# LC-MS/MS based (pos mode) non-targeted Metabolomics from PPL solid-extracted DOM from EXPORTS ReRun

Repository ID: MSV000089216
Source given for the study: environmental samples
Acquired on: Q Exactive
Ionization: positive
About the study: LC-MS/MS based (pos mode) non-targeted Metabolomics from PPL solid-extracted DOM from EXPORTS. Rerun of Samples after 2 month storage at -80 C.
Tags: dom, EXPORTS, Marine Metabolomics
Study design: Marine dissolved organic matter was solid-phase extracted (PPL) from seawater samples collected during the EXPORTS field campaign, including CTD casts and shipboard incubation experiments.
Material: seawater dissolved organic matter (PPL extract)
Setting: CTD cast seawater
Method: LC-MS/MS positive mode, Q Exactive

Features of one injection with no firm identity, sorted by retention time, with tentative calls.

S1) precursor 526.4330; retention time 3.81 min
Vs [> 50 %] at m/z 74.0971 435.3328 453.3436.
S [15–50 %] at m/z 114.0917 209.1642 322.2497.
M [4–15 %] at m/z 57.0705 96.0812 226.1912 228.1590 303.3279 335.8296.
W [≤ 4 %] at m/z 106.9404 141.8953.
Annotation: Small ions: 114.0917 C6H12NO+, 96.0812 C6H10N+, 74.0971 C4H12N+, 57.0705 C4H9+.

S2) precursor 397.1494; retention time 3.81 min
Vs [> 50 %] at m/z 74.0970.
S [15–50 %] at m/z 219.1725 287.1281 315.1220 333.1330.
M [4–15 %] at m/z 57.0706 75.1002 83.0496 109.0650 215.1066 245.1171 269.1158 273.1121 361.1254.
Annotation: The ion is C19H25O9+. This scan alone may not settle the call.

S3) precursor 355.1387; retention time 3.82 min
Vs [> 50 %] at m/z 74.0971.
S [15–50 %] at m/z 73.0474 91.0580 157.1010 [C12H13+] 175.1116 [C12H15O+] 189.0909 [C12H13O2+] 203.1063 213.0910 [C14H13O2+] 218.2634 231.1014 245.1164 273.1109 285.0093 291.1239 [C16H19O5+ (CH2O2 + H2O lost)].
Annotation: Likely formula C17H22O8 ([M+H]+, ion C17H23O8+).

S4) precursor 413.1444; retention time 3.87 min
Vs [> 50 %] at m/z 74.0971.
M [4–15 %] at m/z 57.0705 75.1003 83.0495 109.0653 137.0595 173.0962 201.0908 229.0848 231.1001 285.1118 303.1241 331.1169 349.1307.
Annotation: Likely formula C19H24O10 ([M+H]+, ion C19H25O10+). Some main peaks are unassigned, so the spectrum may be mixed.

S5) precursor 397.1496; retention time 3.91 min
Vs [> 50 %] at m/z 74.0971.
S [15–50 %] at m/z 315.1238 [C18H19O5+ (CH6O4 lost)] 333.1341 [C18H21O6+ (CH2O2 + H2O lost)] 379.1406 [C19H23O8+ (H2O lost)].
M [4–15 %] at m/z 147.0803 [C10H11O+] 189.0909 [C12H13O2+] 203.1069 [C13H15O2+] 215.1062 231.1006 245.1171 269.1173 [C17H17O3+] 273.1115 287.1287 [C17H19O4+] 361.1292 [C19H21O7+ (2 H2O lost)].
Annotation: Likely formula C19H24O9 ([M+H]+, ion C19H25O9+).

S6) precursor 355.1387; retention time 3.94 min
Vs [> 50 %] at m/z 74.0970.
S [15–50 %] at m/z 57.0706 [C4H9+] 73.0473 75.1004 91.0581 161.0959 [C11H13O+] 175.0753 [C11H11O2+] 189.0910 [C12H13O2+] 203.1070 [C13H15O2+] 231.1016 [C14H15O3+] 245.1169 273.1117 285.0093 291.1244 [C16H19O5+ (CH2O2 + H2O lost)].
Annotation: Likely formula C17H22O8 ([M+H]+, ion C17H23O8+).

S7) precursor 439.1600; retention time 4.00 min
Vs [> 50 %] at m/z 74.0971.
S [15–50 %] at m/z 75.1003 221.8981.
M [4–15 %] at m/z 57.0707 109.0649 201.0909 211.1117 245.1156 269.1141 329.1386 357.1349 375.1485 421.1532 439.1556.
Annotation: Best ion formula, uncertain: C21H27O10+. This scan alone may not settle the call. Some main peaks are unassigned, so the spectrum may be mixed.

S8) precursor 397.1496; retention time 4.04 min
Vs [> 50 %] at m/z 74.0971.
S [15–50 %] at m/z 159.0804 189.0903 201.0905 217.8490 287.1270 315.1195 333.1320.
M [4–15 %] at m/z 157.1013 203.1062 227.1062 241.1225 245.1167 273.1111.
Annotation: The ion is C19H25O9+. This scan alone may not settle the call.

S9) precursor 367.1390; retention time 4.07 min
Vs [> 50 %] at m/z 74.0971.
S [15–50 %] at m/z 173.0962 [C12H13O+] 187.1112 215.1063 229.1217 243.1021 [C15H15O3+] 257.1173 [C16H17O3+] 261.1121 [C15H17O4+] 275.1267 285.1114 303.1229 [C17H19O5+ (CH2O2 + H2O lost)] 321.1339 [C17H21O6+ (CH2O2 lost)] 349.1257 367.1352.
Annotation: Likely formula C18H22O8 ([M+H]+, ion C18H23O8+).

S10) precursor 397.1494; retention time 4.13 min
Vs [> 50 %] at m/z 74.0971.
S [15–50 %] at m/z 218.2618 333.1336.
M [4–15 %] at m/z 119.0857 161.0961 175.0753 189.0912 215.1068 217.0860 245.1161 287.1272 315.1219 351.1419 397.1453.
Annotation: Likely formula C19H24O9 ([M+H]+, ion C19H25O9+).

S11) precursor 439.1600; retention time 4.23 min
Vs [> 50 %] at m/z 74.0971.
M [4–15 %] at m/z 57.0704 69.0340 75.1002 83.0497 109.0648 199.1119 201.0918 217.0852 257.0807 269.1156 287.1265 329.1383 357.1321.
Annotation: Best ion formula, uncertain: C21H27O10+. This scan alone may not settle the call. Some main peaks are unassigned, so the spectrum may be mixed.

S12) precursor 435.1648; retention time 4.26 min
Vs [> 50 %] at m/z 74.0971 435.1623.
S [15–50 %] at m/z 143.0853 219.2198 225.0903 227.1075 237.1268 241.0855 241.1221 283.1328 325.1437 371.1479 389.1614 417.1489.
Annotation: Best ion formula, uncertain: C22H27O9+.

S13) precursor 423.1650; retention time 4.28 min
Vs [> 50 %] at m/z 74.0970.
S [15–50 %] at m/z 239.1066 [C16H15O2+] 313.1432 359.1483 423.1646 [C21H27O9+ precursor].
M [4–15 %] at m/z 109.0652 [C7H9O+] 157.1011 [C12H13+] 185.0955 203.0708 [C12H11O3+] 211.1118 [C15H15O+] 213.0913 [C14H13O2+] 241.1221 295.1330 [C19H19O3+] 299.1284 [C18H19O4+].
Annotation: Likely formula C21H26O9 ([M+H]+, ion C21H27O9+).

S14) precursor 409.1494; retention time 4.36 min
Vs [> 50 %] at m/z 74.0970.
S [15–50 %] at m/z 83.0497 [C5H7O+] 159.0803 [C11H11O+] 185.0968 [C13H13O+] 227.1069 [C15H15O2+] 239.1074 [C16H15O2+] 255.1375 257.1173 [C16H17O3+] 271.1337 [C17H19O3+] 285.1128 [C17H17O4+] 303.1229 [C17H19O5+] 327.1235 [C19H19O5+ (CH6O4 lost)] 345.1331 409.1465 [C20H25O9+ precursor].
Annotation: Likely formula C20H24O9 ([M+H]+, ion C20H25O9+).
Chance of each structure for C20H24O9 [M+H]+: Eurycomanone, C=C1C(O)C2(O)OCC34C(CC5C(C)=CC(=O)C(O)C5(C)C23)OC(=O)C(O)C14O, p=20%; CC1=CC(=O)C(O)C2(C)C1CC1OC(=O)C(O)C3(O)C(C)C4(O)C(=O)OCC13C42, p=11%; CC1C(=O)OC2C(O)C34C5CC(C(C)(C)C)C36CC(=O)OC6OC4(C(=O)O5)C12O, p=7%; CC1C(=O)OC2CC34C5OC(=O)C3(OC3OC(=O)C(O)C34C(C(C)(C)C)C5O)C21, p=4%; not listed, p=58%

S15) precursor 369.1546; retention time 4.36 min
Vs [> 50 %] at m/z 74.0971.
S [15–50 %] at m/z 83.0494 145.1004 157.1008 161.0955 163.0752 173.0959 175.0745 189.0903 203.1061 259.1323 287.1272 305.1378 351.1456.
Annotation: The ion is C18H25O8+. This scan alone may not settle the call.

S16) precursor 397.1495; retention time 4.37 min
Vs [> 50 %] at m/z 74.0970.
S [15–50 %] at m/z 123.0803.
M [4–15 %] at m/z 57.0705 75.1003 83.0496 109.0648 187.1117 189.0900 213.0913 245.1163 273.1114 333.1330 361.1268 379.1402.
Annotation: Likely formula C19H24O9 ([M+H]+, ion C19H25O9+).

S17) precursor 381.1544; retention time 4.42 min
Vs [> 50 %] at m/z 74.0970.
S [15–50 %] at m/z 109.0650 [C7H9O+] 157.1010 [C12H13+] 173.0963 [C12H13O+] 218.0944 [C13H14O3+•] 229.1222 [C15H17O2+] 243.1375 257.1166 271.1319 299.1273 317.1388 [C18H21O5+ (CH2O2 + H2O lost)] 345.1327 363.1447 [C19H23O7+ (H2O lost)] 381.1582 [C19H25O8+ precursor].
Annotation: Likely formula C19H24O8 ([M+H]+, ion C19H25O8+).

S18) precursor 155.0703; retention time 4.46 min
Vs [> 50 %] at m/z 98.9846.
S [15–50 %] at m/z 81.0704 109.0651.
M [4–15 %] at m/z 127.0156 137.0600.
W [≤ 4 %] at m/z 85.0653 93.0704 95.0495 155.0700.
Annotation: The ion is C8H11O3+. Some main peaks are unassigned, so the spectrum may be mixed.

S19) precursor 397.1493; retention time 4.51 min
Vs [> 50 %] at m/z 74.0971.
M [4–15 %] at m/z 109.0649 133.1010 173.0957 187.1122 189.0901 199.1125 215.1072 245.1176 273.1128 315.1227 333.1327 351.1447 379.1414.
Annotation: Likely formula C19H24O9 ([M+H]+, ion C19H25O9+).

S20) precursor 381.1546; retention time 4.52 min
Vs [> 50 %] at m/z 74.0970.
S [15–50 %] at m/z 145.1014 [C11H13+] 157.1011 [C12H13+] 159.0800 171.1169 [C13H15+] 215.1060 217.9056 229.1221 271.1323 275.1284 [C16H19O4+] 289.1435 [C17H21O4+ (C2H4O4 lost)] 299.1275 317.1380 363.1446 [C19H23O7+ (H2O lost)].
Annotation: Likely formula C19H24O8 ([M+H]+, ion C19H25O8+).

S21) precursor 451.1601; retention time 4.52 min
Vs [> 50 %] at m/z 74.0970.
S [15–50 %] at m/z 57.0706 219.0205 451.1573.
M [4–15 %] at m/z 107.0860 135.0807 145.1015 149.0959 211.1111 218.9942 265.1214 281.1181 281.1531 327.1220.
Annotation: Small ions: 145.1015 C11H13+, 135.0807 C9H11O+, 107.0860 C8H11+, 74.0970 C4H12N+.

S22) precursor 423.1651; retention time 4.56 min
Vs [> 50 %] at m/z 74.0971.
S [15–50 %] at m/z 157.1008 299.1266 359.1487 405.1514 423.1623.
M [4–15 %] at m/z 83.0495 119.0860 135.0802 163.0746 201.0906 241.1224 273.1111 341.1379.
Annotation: Best ion formula, uncertain: C21H27O9+. This scan alone may not settle the call.

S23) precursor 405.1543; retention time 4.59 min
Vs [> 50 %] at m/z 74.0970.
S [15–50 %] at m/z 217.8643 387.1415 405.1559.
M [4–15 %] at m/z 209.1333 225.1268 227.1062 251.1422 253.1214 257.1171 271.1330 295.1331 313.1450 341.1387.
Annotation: Best ion formula, uncertain: C21H25O8+.

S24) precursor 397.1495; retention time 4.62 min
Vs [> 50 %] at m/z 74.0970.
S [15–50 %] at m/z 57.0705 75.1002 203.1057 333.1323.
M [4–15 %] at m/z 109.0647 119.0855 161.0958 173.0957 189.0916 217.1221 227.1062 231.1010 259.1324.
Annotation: The ion is C19H25O9+. This scan alone may not settle the call.

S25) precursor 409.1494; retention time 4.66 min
Vs [> 50 %] at m/z 74.0971.
S [15–50 %] at m/z 83.0500 [C5H7O+] 159.0809 [C11H11O+] 215.1074 [C14H15O2+] 218.1488 257.1169 285.1116 299.1277 303.1234 [C17H19O5+] 317.1386 [C18H21O5+ (C2H4O4 lost)] 327.1223 345.1344 [C19H21O6+ (CH2O2 + H2O lost)] 391.1377 409.1471 [C20H25O9+ precursor].
Annotation: Likely formula C20H24O9 ([M+H]+, ion C20H25O9+).
Chance of each structure for C20H24O9 [M+H]+: Eurycomanone, C=C1C(O)C2(O)OCC34C(CC5C(C)=CC(=O)C(O)C5(C)C23)OC(=O)C(O)C14O, p=20%; CC1=CC(=O)C(O)C2(C)C1CC1OC(=O)C(O)C3(O)C(C)C4(O)C(=O)OCC13C42, p=11%; CC1C(=O)OC2C(O)C34C5CC(C(C)(C)C)C36CC(=O)OC6OC4(C(=O)O5)C12O, p=7%; CC1C(=O)OC2CC34C5OC(=O)C3(OC3OC(=O)C(O)C34C(C(C)(C)C)C5O)C21, p=4%; not listed, p=58%

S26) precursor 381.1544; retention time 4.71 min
Vs [> 50 %] at m/z 74.0970.
S [15–50 %] at m/z 83.0496 [C5H7O+] 157.1010 [C12H13+] 161.0963 [C11H13O+] 173.0963 [C12H13O+] 211.1123 [C15H15O+] 215.1064 [C14H15O2+] 229.1222 [C15H17O2+] 257.1169 271.1322 275.1273 299.1283 [C18H19O4+ (CH6O4 lost)] 317.1381 345.1331.
Annotation: Likely formula C19H24O8 ([M+H]+, ion C19H25O8+).

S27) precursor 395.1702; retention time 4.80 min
Vs [> 50 %] at m/z 74.0970.
S [15–50 %] at m/z 57.0706 [C4H9+] 123.0802 [C8H11O+] 159.0802 [C11H11O+] 171.1171 [C13H15+] 173.0960 [C12H13O+] 183.1165 [C14H15+] 201.0904 218.7955 229.1232 [C15H17O2+] 271.1329 [C17H19O3+] 285.1485 313.1433 331.1526.
Annotation: Likely formula C20H26O8 ([M+H]+, ion C20H27O8+).

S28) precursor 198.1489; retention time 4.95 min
Vs [> 50 %] at m/z 170.1539 [C10H20NO+ (CO lost)].
S [15–50 %] at m/z 71.0861 [C5H11+] 198.1490 [C11H20NO2+ precursor].
M [4–15 %] at m/z 85.0654 [C5H9O+] 88.1125 [C5H14N+] 152.1433 [C10H18N+ (CH2O2 lost)].
W [≤ 4 %] at m/z 57.0705 82.0657 83.0496 100.0761 111.0442 156.1381 180.1390.
Annotation: [M+H-H2O]+ of C11H21NO3; a weak lead is 6-oxo-6-(pentylamino)hexanoic acid, CCCCCNC(=O)CCCCC(=O)O or something close to it.
Chance of each structure for C11H21NO3 [M+H-H2O]+: 6-oxo-6-(pentylamino)hexanoic acid, CCCCCNC(=O)CCCCC(=O)O, p=35%; 6-(2-methylbutylamino)-6-oxohexanoic acid, CCC(C)CNC(=O)CCCCC(=O)O, p=16%; 6-(3-methylbutylamino)-6-oxohexanoic acid, CC(C)CCNC(=O)CCCCC(=O)O, p=5%; not listed, p=44%

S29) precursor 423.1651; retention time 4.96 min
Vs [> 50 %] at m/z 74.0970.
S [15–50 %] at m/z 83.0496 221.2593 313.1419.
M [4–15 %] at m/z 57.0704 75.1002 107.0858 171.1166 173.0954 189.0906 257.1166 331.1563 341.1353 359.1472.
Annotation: The ion is C21H27O9+. This scan alone may not settle the call.
